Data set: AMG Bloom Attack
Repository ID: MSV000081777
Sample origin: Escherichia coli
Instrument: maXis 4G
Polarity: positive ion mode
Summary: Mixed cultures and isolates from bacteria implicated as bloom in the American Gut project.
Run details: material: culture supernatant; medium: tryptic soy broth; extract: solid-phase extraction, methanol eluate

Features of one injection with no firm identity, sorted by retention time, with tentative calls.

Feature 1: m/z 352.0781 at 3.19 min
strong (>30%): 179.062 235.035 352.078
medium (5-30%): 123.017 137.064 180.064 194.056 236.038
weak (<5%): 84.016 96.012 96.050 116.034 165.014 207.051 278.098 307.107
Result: Tentative formulas, best first: C15H18N3O3S2+, score 0.45.

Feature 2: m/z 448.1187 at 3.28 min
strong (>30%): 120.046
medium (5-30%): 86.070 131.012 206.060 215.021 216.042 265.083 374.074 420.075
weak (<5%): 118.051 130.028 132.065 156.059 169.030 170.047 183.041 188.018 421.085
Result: Tentative formulas, best first: C20H22N3O7S+, score 0.09.

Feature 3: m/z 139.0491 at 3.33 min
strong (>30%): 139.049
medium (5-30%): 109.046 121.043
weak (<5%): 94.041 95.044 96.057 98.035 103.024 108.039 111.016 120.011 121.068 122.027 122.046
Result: Composition C6H7N2O2+; not identified further. This scan alone may not settle the call.

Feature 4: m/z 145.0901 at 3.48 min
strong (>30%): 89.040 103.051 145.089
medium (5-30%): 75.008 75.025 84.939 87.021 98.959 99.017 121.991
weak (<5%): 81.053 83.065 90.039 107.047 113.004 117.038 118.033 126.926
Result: No confident match or formula.

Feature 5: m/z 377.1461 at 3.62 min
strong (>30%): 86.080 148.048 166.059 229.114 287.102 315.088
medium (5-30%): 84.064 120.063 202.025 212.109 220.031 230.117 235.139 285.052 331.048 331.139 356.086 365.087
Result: Precursor loses CH2O2 to 331.139. Tentative formulas, best first: C20H20F3N2O2+, score 0.38; C17H21N4O6+, score 0.11.

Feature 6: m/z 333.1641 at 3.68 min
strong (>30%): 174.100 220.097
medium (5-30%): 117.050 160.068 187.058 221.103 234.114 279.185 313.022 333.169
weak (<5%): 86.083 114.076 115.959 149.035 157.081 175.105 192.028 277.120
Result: Tentative composition C17H26NaO5+. This ion alone may not settle the call. Some main peaks are unassigned, so the spectrum may be mixed.

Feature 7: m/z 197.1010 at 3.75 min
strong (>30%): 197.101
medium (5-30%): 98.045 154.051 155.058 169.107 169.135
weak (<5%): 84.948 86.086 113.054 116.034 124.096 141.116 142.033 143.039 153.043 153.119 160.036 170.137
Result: Not annotated.

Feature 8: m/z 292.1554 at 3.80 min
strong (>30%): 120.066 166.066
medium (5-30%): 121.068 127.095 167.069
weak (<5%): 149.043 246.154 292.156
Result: Tentative formulas, best first: C13H26NO4S+, score 0.13.

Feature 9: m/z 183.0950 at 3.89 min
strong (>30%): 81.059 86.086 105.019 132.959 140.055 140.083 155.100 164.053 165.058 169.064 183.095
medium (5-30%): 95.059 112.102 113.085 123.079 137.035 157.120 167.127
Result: Precursor loses CO to 155.100.

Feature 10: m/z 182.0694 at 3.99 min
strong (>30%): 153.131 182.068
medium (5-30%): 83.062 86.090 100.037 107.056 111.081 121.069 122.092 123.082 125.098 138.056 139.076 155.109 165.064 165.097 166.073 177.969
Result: Small ions: 83.062 C4H7N2+.

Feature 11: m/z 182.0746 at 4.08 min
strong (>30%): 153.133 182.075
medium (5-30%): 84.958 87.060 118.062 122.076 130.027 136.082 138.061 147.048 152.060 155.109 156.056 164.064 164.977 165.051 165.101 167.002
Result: Precursor loses H2O to 164.064.

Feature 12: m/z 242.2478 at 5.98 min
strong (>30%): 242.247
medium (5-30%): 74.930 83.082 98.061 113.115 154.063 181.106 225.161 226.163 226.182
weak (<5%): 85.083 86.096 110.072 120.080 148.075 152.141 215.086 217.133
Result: Small ions: 86.096 C5H12N+. Often a marker: 86.096 (leucine or isoleucine immonium); isomers are possible.

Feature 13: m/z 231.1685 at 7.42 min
strong (>30%): 86.095 [C5H12N+]
medium (5-30%): 115.961 118.058 128.060 138.075 147.942 156.051 165.957 181.100 182.100 191.023 201.105 216.896
Result: [M+H]+ of C11H22N2O3; a weak lead is H-Ile-Val-OH, CCC(C)C(N)C(=O)NC(C(=O)O)C(C)C or something close to it. Class: Carboxylic acids and derivatives. This scan alone may not settle the call. (p = 0.53).
Ranked candidates for C11H22N2O3 [M+H]+: H-Ile-Val-OH, CCC(C)C(N)C(=O)NC(C(=O)O)C(C)C, p=0.47; Leucylvaline, CC(C)CC(N)C(=O)NC(C(=O)O)C(C)C, p=0.06; something else, p=0.47

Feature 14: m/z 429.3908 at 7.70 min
strong (>30%): 109.100 [C8H13+]
medium (5-30%): 81.070 [C6H9+] 127.110 [C8H15O+] 145.099 393.367 427.303
weak (<5%): 111.113 167.052 167.080 183.093 190.898 209.117 217.073 267.264 269.263 404.355 413.296 427.335
Result: Tentative composition C26H53O4+. This ion alone may not settle the call. (p = 0.74)

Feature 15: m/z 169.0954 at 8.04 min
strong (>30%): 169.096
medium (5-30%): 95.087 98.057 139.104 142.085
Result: Composition C8H13N2O2+; not identified further. This scan alone may not settle the call.

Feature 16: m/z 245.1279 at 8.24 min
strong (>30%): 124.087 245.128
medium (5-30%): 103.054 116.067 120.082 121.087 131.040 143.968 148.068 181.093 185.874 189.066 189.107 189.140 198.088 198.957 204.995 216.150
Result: Tentative composition C14H17N2O2+. This scan alone may not settle the call.

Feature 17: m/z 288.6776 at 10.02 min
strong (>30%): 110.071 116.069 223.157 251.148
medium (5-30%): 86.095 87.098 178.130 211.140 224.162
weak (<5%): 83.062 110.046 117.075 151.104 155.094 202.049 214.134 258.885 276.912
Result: Small ions: 86.095 C5H12N+.

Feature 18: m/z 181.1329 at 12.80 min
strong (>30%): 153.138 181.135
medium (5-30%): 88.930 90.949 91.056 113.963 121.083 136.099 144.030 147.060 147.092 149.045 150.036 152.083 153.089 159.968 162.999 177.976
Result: Precursor loses CO to 153.138.
